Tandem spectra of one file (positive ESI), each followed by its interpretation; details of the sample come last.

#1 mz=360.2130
61.0398; 11.0 | 86.0964; 41.9 (C5H12N+) | 120.0807; 7.7 (C8H10N+)
132.1019; 56.1 (C6H14NO2+) | 151.0753; 28.3 (C9H11O2+) | 166.0862; 9.7 (C9H12NO2+ loss of C7H18N2O4)
168.1018; 10.1 (C9H14NO2+ loss of C7H16N2O4) | 169.0858; 100.0 (C9H13O3+ loss of C7H17N3O3) | 186.1123; 9.9 (C9H16NO3+ loss of C7H14N2O3)
229.1181; 48.0 (C10H17N2O4+ loss of C6H13NO2)
Assignment: Ion formula probably C16H30N3O6+. tR 0.4 min.
Candidates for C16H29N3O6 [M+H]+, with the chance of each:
- Leu-Asp-Leu, CC(C)CC(N)C(=O)NC(CC(=O)O)C(=O)NC(CC(C)C)C(=O)O, p=0.14
- Asp-Leu-Leu, CC(C)CC(NC(=O)C(CC(C)C)NC(=O)C(N)CC(=O)O)C(=O)O, p=0.06
- Asp-Ile-Leu, CCC(C)C(NC(=O)C(N)CC(=O)O)C(=O)NC(CC(C)C)C(=O)O, p=0.06
- Asp-Ile-Ile, CCC(C)C(NC(=O)C(NC(=O)C(N)CC(=O)O)C(C)CC)C(=O)O, p=0.06
- Leu-Asp-Ile, CCC(C)C(NC(=O)C(CC(=O)O)NC(=O)C(N)CC(C)C)C(=O)O, p=0.04
- other, p=0.64

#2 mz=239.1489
89.0596; 100.0 (C4H9O2+ (piece *CCOCCO)) | 133.0858; 43.4 (C6H13O3+ (piece *CCOCCOCCO)) | 136.0756; 20.9
151.0959; 4.1 (C6H15O4+ (piece *OCCOCCOCCO)) | 177.1137; 4.3 | 179.0811; 13.9
194.0809; 6.7 | 195.1236; 9.4 | 220.0968; 4.1
221.0921; 10.9
Assignment: [M+H]+ of C10H22O6, probably pentaethylene glycol, OCCOCCOCCOCCOCCO. Class: Organooxygen compounds. A better scan would help confirm this. tR 0.5 min.
Candidates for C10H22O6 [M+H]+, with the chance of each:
- pentaethylene glycol, OCCOCCOCCOCCOCCO, p=0.74
- other, p=0.26

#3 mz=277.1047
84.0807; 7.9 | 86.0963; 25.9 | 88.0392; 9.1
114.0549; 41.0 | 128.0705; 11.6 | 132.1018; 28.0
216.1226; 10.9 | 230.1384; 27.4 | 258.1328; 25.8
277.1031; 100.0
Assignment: Low-mass fragments fit 132.1018 C6H14NO2+, 128.0705 C6H10NO2+, 114.0549 C5H8NO2+, 88.0392 C3H6NO2+, 86.0963 C5H12N+, 84.0807 C5H10N+. tR 0.5 min.

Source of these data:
Source given for the study: built environment
Acquired on: Q Exactive
Study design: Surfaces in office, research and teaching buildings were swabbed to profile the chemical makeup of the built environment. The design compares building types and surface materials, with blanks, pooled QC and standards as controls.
Run details: extract: 50% ethanol; setting: research building; surface location: door_handle_lab; method: C18 positive ESI Q Exactive Plus; material: metal surface swab
Title: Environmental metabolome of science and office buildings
